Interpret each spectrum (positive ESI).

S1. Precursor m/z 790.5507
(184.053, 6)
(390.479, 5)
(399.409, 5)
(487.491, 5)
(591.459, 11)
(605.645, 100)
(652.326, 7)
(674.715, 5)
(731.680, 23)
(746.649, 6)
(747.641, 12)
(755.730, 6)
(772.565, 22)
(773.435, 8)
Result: Ion formula probably C42H81NO10P+. A better scan would help confirm this. Much of the strong signal is not assigned to this ion. It comes off at 27.0 min.

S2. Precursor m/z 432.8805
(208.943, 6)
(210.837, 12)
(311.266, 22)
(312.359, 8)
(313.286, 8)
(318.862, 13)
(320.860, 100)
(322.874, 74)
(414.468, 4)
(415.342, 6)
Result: Likely inorganic or metal-containing ion. A better scan would help confirm this. Estimated probability 0.78. It comes off at 27.5 min.

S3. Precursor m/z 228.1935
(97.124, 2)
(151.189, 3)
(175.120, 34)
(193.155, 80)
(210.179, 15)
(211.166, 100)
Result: Ion formula C13H26NO2+; adduct and structure open. A better scan would help confirm this. It comes off at 26.8 min.

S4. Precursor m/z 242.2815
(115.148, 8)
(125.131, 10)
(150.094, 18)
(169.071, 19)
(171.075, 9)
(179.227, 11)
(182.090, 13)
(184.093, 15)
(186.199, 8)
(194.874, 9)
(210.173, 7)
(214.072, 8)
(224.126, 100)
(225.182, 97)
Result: Ion formula probably C16H36N+. A better scan would help confirm this. Much of the strong signal is not assigned to this ion. It comes off at 27.4 min.

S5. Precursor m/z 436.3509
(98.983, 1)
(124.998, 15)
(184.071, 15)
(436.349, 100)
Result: C23H51NO4P+; most likely C23H50NO4P as [M+H]+. No structure assigned. Estimated probability 0.82. It comes off at 26.8 min.
Peak formulas, by exact mass: 98.983 H4O4P+ | 124.998 C2H6O4P+ | 184.071 C5H15NO4P+ | 436.349 precursor
Chance of each structure: 2-[hydroxy(octadecoxy)phosphoryl]oxyethyl-trimethylazanium, CCCCCCCCCCCCCCCCCCOP(=O)([O-])OCC[N+](C)(C)C as [M+H]+ 0.48 | CCCCCCCCCCCCCCCCC(C)OP(=O)(O)OCC[N+](C)(C)C as [M+H]+ 0.05 | something else 0.47

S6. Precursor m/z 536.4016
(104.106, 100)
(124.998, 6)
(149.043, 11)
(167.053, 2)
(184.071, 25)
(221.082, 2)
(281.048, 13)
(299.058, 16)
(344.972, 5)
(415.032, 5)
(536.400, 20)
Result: Small ions: 149.043 C5H9O5+, 104.106 C5H14NO+. Tentative formulas, best first: C28H59NO6P+ (64% of fragment height). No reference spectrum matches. It comes off at 27.4 min.

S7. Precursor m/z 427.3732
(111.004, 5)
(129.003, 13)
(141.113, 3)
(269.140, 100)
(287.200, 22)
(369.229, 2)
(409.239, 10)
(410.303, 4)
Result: Ion formula C26H51O4+; adduct and structure open. A better scan would help confirm this. Much of the strong signal is not assigned to this ion. It comes off at 28.1 min.

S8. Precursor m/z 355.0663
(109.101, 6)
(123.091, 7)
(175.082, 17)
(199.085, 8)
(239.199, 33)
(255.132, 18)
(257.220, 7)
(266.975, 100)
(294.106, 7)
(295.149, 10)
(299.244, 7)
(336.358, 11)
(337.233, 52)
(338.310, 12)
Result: Likely siloxane background ion. A better scan would help confirm this. Estimated probability 0.93. It comes off at 27.4 min.

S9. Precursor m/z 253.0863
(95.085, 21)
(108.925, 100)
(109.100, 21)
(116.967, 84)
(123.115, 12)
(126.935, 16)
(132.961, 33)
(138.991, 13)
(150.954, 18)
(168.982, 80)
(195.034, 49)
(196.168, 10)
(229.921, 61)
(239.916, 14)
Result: Small ions: 123.115 C9H15+, 109.100 C8H13+, 95.085 C7H11+. No formula scored well. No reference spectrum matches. It comes off at 26.7 min.

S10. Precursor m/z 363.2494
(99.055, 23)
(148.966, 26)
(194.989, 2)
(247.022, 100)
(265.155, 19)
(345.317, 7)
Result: Ion formula C22H35O4+; adduct and structure open. A better scan would help confirm this. Much of the strong signal is not assigned to this ion. It comes off at 27.7 min.

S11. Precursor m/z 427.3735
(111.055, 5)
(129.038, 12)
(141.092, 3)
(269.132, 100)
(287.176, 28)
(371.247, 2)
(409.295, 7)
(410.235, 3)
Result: Ion formula C26H51O4+; adduct and structure open. A better scan would help confirm this. Much of the strong signal is not assigned to this ion. It comes off at 27.1 min.

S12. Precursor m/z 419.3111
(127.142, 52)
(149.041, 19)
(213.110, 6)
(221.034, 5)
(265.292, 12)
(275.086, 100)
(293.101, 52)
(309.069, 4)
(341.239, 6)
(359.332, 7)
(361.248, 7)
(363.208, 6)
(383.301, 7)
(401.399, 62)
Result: Ion formula probably C26H43O4+. A better scan would help confirm this. Much of the strong signal is not assigned to this ion. It comes off at 27.9 min.

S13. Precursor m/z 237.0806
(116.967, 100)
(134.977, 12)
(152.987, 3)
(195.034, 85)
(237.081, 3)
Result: Reads as calcium adduct ion (CaC8H21O3S+). Estimated probability 0.93. It comes off at 27.0 min.

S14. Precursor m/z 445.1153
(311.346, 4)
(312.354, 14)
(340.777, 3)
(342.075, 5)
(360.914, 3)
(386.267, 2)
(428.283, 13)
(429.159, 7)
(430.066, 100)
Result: Likely siloxane background ion. A better scan would help confirm this. Estimated probability 0.93. It comes off at 27.6 min.

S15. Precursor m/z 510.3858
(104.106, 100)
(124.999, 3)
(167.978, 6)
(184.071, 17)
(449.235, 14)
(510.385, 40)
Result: Probably LPC O-18:0, C26H56NO6P, as [M+H]+. Estimated probability 0.74. It comes off at 27.2 min.
Peak formulas, by exact mass: 104.106 C5H14NO+ | 184.071 C5H15NO4P+ | 510.385 precursor

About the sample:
Source: Homo sapiens
MS platform: LTQ Orbitrap Velos
Study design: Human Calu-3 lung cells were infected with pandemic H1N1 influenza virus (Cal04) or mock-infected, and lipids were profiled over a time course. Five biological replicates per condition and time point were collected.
Sample metadata: extract: MPLEx chloroform/methanol, organic phase (lipids); material: cultured lung cells, lipid extract; treatment: pandemic H1N1 influenza virus (Cal04); time: 24 h; method: lipidomics LC-MS/MS, positive mode, C18 column, LTQ Orbitrap Velos; strain: Calu-3
Data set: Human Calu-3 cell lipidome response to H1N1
